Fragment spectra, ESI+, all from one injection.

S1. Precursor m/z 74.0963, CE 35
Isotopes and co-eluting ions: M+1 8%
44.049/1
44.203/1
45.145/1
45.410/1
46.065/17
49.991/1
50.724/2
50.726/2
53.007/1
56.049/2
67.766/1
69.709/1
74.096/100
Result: The ion is C4H12N+. Likely class: Organonitrogen compounds. May be an in-source fragment. Retention 744 s.
Peak assignments: 44.049 = C2H6N+ loss of C2H6 | 46.065 = C2H8N+ loss of C2H4 | 74.096 = C4H12N+ (precursor)

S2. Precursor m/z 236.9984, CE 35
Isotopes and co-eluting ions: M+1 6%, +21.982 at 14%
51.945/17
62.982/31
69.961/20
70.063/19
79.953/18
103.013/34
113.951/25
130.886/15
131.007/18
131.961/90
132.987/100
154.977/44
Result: Reads as inorganic or metal-containing ion. Retention 741 s.

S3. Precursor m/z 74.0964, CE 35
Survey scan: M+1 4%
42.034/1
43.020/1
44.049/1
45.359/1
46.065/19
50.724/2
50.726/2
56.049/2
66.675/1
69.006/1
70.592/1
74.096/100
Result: The ion is C4H12N+. Likely class: Organonitrogen compounds. May be an in-source fragment. Retention 740 s.
Peak assignments: 44.049 = C2H6N+ loss of C2H6 | 46.065 = C2H8N+ loss of C2H4 | 74.096 = C4H12N+ (precursor)

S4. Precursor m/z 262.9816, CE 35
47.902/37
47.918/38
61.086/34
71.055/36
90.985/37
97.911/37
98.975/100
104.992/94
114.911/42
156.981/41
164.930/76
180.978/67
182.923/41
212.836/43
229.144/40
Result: Reads as inorganic or metal-containing ion. Retention 741 s.

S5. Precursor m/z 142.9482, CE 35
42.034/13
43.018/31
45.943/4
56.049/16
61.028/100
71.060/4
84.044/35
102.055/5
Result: No formula scored well. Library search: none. Retention 745 s.

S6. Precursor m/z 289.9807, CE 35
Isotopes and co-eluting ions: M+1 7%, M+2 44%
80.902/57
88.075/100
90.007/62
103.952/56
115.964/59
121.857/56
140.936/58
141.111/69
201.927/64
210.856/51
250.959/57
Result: Reads as inorganic or metal-containing ion. Retention 740 s.

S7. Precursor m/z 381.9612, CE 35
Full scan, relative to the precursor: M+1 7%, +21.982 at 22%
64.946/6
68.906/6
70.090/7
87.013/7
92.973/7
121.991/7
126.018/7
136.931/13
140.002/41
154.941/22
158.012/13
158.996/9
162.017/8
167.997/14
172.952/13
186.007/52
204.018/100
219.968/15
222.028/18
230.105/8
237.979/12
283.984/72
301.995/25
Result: Losses from the precursor: HPO3 to 301.995, H3PO4 to 283.984. No formula scored well. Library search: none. Retention 745 s.

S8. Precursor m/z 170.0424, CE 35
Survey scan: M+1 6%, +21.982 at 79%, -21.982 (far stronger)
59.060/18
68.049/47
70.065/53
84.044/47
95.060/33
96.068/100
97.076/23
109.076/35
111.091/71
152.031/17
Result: The ion is C5H9NNaO4+. Some main peaks are unassigned, so the spectrum may be mixed. Retention 743 s.

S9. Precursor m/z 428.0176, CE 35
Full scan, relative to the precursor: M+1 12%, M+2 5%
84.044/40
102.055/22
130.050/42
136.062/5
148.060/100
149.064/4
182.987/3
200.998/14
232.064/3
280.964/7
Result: Small ions: 148.060 C5H10NO4+, 130.050 C5H8NO3+, 102.055 C4H8NO2+, 84.044 C4H6NO+. Commonly read as 84.044 (glutamate or glutamine fragment), though other structures fit. No formula scored well. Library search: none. Retention 746 s.

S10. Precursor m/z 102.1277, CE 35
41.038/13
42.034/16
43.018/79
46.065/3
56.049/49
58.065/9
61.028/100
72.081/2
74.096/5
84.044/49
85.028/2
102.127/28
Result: The ion is C6H16N+. Some main peaks are unassigned, so the spectrum may be mixed. The spectrum may be mixed. Retention 746 s.

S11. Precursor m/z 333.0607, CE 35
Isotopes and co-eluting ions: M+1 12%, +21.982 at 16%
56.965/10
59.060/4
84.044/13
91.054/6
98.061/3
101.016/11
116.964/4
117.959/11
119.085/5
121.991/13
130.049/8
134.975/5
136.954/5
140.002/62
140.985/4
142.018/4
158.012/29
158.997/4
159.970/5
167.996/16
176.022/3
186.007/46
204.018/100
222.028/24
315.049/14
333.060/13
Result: Reads as metal adduct ion. Retention 744 s.

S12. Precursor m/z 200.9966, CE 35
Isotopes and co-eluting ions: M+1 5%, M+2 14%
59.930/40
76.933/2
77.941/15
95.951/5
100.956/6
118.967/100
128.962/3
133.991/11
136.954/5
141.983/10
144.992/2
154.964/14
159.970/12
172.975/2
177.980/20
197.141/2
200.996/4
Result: Reads as inorganic or metal-containing ion. Retention 740 s.

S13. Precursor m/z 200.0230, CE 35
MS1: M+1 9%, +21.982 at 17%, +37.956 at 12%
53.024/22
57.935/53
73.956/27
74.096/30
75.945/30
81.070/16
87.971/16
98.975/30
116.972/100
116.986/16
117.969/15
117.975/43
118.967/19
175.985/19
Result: Reads as inorganic or metal-containing ion. Retention 741 s.

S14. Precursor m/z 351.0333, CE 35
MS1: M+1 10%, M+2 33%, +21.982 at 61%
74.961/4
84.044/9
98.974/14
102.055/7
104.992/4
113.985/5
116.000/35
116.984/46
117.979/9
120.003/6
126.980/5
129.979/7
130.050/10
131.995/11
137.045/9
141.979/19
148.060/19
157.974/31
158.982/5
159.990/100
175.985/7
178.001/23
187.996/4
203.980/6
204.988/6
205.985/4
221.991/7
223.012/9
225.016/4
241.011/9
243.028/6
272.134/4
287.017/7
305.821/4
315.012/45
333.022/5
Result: Losses from the precursor: 2 H2O to 315.012. Candidate ion formulas, none certain: C9H12N4O9P+ (96% of fragment height). The first would be C9H11N4O9P as [M+H]+. Assuming C9H12N4O9P+: assigned ions: 333.022 C9H10N4O8P+, 315.012 C9H8N4O7P+, 287.017 C8H8N4O6P+, 243.028 C7H8N4O4P+, 221.991 C4H5N3O6P+, 205.985 C5H5NO6P+, 203.980 C4H3N3O5P+, 178.001 C3H5N3O4P+, 175.985 C3H3N3O4P+, 159.990 C3H3N3O3P+, 157.974 C3HN3O3P+, 148.060 C5H10NO4+, 137.045 C5H5N4O+, 130.050 C5H8NO3+, 102.055 C4H8NO2+, 84.044 C4H6NO+. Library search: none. Retention 743 s.

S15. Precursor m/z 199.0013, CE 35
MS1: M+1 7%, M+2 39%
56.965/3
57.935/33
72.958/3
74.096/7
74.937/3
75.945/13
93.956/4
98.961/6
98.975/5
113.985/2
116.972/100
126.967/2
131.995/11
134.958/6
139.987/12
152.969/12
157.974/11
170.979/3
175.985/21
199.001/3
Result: Reads as inorganic or metal-containing ion. Retention 739 s.

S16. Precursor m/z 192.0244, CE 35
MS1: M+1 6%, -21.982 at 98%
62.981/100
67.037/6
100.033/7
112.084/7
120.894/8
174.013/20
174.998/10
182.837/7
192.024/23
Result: Losses from the precursor: NH3 to 174.998, H2O to 174.013, C5H7NO3 to 62.981. No formula scored well. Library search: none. Retention 743 s.

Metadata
Organism or sample type: Homo sapiens
Acquired on: Thermo Orbitrap Fusion Lumos Tribrid
Sample: health: leukemia, short-term responder to CD19 CAR T therapy; material: CAR-T cells; treatment: untreated control; method: HILIC positive mode; outcome: Short term responders
Project: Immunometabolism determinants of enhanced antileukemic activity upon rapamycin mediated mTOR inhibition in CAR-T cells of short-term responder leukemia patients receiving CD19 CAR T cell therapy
